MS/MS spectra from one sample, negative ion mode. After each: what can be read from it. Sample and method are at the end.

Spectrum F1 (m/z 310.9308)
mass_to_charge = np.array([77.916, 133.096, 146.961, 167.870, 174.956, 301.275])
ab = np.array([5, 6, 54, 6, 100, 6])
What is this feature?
Reads as inorganic or metal-containing ion. Confidence 0.65. The spectrum may be mixed. RT = 7.7 min Energy setting: 30.

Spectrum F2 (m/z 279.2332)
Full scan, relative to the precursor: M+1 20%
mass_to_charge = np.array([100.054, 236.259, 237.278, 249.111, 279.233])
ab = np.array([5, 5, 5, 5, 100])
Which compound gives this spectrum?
Ion formula probably C18H31O2-. Possibly formed in the source. RT = 7.8 min Energy setting: 30.

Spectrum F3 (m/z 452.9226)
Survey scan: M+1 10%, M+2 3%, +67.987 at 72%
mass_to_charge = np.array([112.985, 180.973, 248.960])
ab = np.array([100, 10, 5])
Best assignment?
Reads as inorganic or metal-containing ion. Confidence 0.80. RT = 7.7 min Energy setting: 30.

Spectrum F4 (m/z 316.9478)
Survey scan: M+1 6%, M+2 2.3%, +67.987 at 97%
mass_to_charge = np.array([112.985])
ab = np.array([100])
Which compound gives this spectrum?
Reads as inorganic or metal-containing ion. Confidence 0.65. RT = 7.7 min Energy setting: 30.

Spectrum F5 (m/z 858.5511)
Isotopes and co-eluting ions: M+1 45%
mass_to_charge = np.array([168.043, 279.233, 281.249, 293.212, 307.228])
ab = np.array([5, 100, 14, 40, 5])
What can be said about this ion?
Ion formula probably C45H81NO12P-. This scan alone may not settle the call. Confidence 0.77. RT = 7.8 min Energy setting: 30.
Assigned peaks: 307.228: C19H31O3-; 293.212: C18H29O3-; 281.249: C18H33O2-; 279.233: C18H31O2-; 168.043: C4H11NO4P-

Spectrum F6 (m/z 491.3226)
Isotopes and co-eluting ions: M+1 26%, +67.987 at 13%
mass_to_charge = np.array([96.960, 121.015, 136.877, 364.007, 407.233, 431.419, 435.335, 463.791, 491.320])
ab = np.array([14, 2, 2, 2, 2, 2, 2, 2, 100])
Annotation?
Tentatively CCC(C=CC(C)C1CCC2C3CC=C4CC(OS(=O)(=O)O)CCC4(C)C3CCC12C)C(C)C or a related isomer (C29H48O4S, [M-H]-). Confidence 0.57. RT = 7.8 min Energy setting: 30.
Possible structures for C29H48O4S [M-H]- (probability): CCC(C=CC(C)C1CCC2C3CC=C4CC(OS(=O)(=O)O)CCC4(C)C3CCC12C)C(C)C (0.20); Hymenosulfate, CC(=CC(C)C1CCC2C3CC=C4CC(OS(=O)(=O)O)CCC4(C)C3CCC12C)C(C)C(C)C (0.10); C=C(C)C(C)C(C)CC(C)C1CCC2C3CC=C4CC(OS(=O)(=O)O)CCC4(C)C3CCC12C (0.09); not listed (0.61)
Assigned peaks: 491.320: C29H47O4S- (precursor); 96.960: HO4S-

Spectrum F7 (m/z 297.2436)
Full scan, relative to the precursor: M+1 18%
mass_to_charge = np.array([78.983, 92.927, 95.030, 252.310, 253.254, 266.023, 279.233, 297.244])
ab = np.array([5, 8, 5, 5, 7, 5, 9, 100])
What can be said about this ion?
Ion formula C18H33O3-; adduct and structure open. RT = 7.8 min Energy setting: 30.

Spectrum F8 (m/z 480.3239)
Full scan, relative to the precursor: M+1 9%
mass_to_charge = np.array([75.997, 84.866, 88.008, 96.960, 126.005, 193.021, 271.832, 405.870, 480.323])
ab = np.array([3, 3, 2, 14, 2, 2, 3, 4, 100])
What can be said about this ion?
Ion formula probably C28H47O4S-. What was isolated is the M+1 isotope of that ion. RT = 7.8 min Energy setting: 30.

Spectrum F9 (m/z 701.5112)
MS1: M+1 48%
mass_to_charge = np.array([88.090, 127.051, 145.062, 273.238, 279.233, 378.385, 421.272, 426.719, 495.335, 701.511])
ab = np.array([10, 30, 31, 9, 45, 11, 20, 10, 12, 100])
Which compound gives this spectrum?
Ion formula probably C41H69N2O7-. Confidence 0.66. RT = 7.7 min Energy setting: 30.
Assigned peaks: 701.511: C41H69N2O7- (precursor); 421.272: C23H37N2O5-; 279.233: C18H31O2-; 145.062: C5H9N2O3-; 127.051: C5H7N2O2-

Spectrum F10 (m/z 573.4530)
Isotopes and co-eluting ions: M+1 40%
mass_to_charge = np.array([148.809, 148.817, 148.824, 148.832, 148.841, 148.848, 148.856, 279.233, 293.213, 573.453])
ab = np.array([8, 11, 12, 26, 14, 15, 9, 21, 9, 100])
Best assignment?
Ion formula probably C36H61O5-. RT = 7.8 min Energy setting: 30.

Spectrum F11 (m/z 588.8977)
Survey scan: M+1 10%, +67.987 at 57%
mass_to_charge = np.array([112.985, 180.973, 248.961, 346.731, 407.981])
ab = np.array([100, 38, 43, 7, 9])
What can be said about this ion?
Reads as inorganic or metal-containing ion. Confidence 0.80. RT = 7.7 min Energy setting: 30.

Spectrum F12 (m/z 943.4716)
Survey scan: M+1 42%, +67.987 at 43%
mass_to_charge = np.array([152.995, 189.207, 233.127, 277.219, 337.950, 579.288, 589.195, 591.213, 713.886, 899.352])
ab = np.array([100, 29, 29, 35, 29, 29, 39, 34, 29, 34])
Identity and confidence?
Tentatively CCC=CC=CC=CCCCCCCCCCC(=O)OCC(O)COP(=O)(O)OCC(O)COP(=O)(O)OCC(O)COC(=O)CCCCCCCCC=CC=CCCCCC or a related isomer (C45H80O15P2, [M+Na-2H]-). Class: Glycerophospholipids. Another ion of the same compound would help confirm this. Confidence 0.52. RT = 7.7 min Energy setting: 30.
Assigned peaks: 277.219: C18H29O2-; 233.127: C9H23NaO3P-

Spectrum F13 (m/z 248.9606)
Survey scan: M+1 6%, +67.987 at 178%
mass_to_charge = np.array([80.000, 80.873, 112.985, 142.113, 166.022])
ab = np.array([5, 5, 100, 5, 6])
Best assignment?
Reads as inorganic or metal-containing ion. Confidence 0.65. RT = 7.8 min Energy setting: 30.

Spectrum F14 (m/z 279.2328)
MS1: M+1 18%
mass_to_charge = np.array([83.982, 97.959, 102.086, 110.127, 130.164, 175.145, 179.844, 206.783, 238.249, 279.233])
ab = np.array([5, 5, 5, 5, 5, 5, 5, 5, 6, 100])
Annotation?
Ion formula probably C18H31O2-. Possibly formed in the source. RT = 7.7 min Energy setting: 30.

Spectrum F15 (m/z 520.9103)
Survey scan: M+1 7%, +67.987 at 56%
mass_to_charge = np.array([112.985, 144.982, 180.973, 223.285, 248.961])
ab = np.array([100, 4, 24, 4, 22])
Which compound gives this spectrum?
Reads as inorganic or metal-containing ion. Confidence 0.80. RT = 7.7 min Energy setting: 30.

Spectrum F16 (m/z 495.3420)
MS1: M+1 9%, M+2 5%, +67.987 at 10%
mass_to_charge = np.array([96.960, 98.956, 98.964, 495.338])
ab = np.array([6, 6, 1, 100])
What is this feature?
Ion formula probably C29H49O4S-. What was isolated is the M+2 isotope of that ion. RT = 7.7 min Energy setting: 30.

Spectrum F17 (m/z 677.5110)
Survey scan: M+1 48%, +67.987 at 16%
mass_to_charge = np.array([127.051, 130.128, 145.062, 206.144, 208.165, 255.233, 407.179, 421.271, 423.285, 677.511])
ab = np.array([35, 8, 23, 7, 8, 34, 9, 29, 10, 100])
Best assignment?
Ion C39H69N2O7-, likely [M-H]- of C39H70N2O7; structure open. Class: Carboxylic acids and derivatives. Confidence 0.80. RT = 7.7 min Energy setting: 30.
Assigned peaks: 677.511: C39H69N2O7- (precursor); 423.285: C23H39N2O5-; 421.271: C23H37N2O5-; 255.233: C16H31O2-; 145.062: C5H9N2O3-; 127.051: C5H7N2O2-

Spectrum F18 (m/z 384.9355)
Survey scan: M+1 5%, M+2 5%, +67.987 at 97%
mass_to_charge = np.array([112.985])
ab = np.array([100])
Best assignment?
Likely salt cluster ion: C6O6F9Na2-. Confidence 0.94. RT = 7.8 min Energy setting: 30.

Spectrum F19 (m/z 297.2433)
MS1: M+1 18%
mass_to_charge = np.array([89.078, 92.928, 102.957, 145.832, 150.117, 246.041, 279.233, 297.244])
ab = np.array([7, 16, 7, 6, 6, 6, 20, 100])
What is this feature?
Ion formula C18H33O3-; adduct and structure open. RT = 7.7 min Energy setting: 30.

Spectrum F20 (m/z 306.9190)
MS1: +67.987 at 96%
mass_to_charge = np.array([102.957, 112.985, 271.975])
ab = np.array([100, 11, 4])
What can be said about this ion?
Reads as inorganic or metal-containing ion. Confidence 0.65. RT = 7.7 min Energy setting: 30.

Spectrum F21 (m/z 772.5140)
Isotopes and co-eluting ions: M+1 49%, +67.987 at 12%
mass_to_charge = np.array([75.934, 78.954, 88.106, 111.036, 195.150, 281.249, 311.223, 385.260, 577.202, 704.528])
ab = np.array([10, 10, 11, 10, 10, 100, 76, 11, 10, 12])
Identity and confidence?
Likely the lipid PE 36:3;O2 (C41H76NO10P, [M-H]-). Confidence 0.89. RT = 7.7 min Energy setting: 30.
Assigned peaks: 385.260: C21H37O6-; 311.223: C18H31O4-; 281.249: C18H33O2-

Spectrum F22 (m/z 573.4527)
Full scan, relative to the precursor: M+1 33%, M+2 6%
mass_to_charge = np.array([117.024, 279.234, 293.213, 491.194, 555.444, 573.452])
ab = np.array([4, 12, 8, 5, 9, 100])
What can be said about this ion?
Ion formula probably C36H61O5-. Confidence 0.90. RT = 7.7 min Energy setting: 30.
Assigned peaks: 573.452: C36H61O5- (precursor); 555.444: C36H59O4- loss of H2O; 293.213: C18H29O3-; 279.234: C18H31O2-

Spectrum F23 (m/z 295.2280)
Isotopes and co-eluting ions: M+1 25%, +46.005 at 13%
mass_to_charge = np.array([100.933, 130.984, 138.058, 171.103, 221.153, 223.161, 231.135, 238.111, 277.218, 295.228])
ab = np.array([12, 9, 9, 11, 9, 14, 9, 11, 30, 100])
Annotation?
Ion formula C18H31O3-; adduct and structure open. RT = 7.8 min Energy setting: 30.

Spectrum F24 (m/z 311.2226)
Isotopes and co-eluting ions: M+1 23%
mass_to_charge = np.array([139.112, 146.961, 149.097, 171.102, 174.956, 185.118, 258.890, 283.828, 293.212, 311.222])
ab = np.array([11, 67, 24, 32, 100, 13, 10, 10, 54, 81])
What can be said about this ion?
Ion formula probably C18H31O4-. RT = 7.7 min Energy setting: 30.

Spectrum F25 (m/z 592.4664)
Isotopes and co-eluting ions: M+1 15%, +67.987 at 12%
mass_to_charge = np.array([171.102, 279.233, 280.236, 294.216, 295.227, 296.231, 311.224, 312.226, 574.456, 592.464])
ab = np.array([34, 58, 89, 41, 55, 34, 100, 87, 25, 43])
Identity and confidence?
Ion C36H63O6-, likely [M-H]- of C36H64O6; structure open. What was isolated is the M+1 isotope of that ion. Confidence 0.75. RT = 7.7 min Energy setting: 30.

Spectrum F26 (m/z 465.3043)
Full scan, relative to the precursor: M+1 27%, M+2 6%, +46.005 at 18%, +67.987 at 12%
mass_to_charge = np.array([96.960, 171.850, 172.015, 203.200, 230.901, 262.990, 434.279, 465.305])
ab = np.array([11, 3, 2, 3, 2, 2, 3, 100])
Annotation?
Tentatively cholesterol sulfate, CC(C)CCCC(C)C1CCC2C3CC=C4CC(OS(=O)(=O)O)CCC4(C)C3CCC12C (C27H46O4S, [M-H]-). RT = 7.7 min Energy setting: 30.

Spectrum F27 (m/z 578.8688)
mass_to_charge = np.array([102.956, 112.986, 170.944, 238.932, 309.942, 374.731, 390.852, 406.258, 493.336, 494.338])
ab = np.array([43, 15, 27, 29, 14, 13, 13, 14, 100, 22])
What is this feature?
Reads as inorganic or metal-containing ion. Confidence 0.80. The spectrum may be mixed. RT = 7.7 min Energy setting: 30.

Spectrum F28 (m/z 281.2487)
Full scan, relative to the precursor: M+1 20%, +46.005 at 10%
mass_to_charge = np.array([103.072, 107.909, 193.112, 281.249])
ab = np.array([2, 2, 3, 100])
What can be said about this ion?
Ion formula probably C18H33O2-. Possibly formed in the source. RT = 7.7 min Energy setting: 30.

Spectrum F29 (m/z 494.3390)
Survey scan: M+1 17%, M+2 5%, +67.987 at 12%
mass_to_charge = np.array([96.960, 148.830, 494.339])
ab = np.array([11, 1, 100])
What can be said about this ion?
Tentatively beta-Sitosteryl sulfate, CCC(CCC(C)C1CCC2C3CC=C4CC(OS(=O)(=O)O)CCC4(C)C3CCC12C)C(C)C or a related isomer (C29H50O4S, [M-H]-). What was isolated is the M+1 isotope of that ion. Confidence 0.62. RT = 7.7 min Energy setting: 30.

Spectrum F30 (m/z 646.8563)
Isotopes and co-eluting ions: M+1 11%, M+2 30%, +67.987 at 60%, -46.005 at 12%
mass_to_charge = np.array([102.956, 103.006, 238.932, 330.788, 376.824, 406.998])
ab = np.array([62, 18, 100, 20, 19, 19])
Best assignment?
Reads as inorganic or metal-containing ion. Confidence 0.65. RT = 7.7 min Energy setting: 30.

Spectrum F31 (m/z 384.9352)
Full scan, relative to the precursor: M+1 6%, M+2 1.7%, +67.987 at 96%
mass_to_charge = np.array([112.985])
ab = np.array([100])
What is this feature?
Likely salt cluster ion: C6O6F9Na2-. Confidence 0.94. RT = 7.7 min Energy setting: 30.

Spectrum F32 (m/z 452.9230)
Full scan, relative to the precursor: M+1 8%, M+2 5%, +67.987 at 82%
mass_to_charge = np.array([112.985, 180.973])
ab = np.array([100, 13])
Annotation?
Likely salt cluster ion: C7H7O14Na6-. Confidence 0.96. RT = 7.8 min Energy setting: 30.

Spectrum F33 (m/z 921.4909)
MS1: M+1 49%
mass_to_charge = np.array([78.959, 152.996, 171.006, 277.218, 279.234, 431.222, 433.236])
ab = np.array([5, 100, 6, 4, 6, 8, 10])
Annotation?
Tentatively CCC=CC=CC=CCCCCCCCCCC(=O)OCC(O)COP(=O)(O)OCC(O)COP(=O)(O)OCC(O)COC(=O)CCCCCCCCC=CC=CCCCCC or a related isomer (C45H80O15P2, [M-H]-). Class: Glycerophospholipids. Confidence 0.52. RT = 7.7 min Energy setting: 30.
Possible structures for C45H80O15P2 [M-H]- (probability): CCC=CC=CC=CCCCCCCCCCC(=O)OCC(O)COP(=O)(O)OCC(O)COP(=O)(O)OCC(O)COC(=O)CCCCCCCCC=CC=CCCCCC (0.42); not listed (0.58)
Assigned peaks: 279.234: C18H31O2-; 277.218: C18H29O2-; 171.006: C3H8O6P-; 152.996: C3H6O5P-; 78.959: O3P-

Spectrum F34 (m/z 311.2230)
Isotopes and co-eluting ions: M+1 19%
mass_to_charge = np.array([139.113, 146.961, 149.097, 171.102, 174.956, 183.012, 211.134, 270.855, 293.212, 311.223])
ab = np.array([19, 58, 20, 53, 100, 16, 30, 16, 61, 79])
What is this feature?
Ion formula probably C18H31O4-. RT = 7.8 min Energy setting: 30.

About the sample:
Source: Helicoverpa armigera
Instrument: Thermo Fusion Tribrid Orbitrap
Study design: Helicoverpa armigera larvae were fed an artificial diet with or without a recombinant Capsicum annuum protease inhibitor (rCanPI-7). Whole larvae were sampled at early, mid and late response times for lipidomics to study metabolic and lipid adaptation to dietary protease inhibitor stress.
Run details: method: negative mode; material: whole larvae; medium: artificial diet; treatment: artificial diet with rCanPI-7 protease inhibitor; time: late response (48 h)
Project: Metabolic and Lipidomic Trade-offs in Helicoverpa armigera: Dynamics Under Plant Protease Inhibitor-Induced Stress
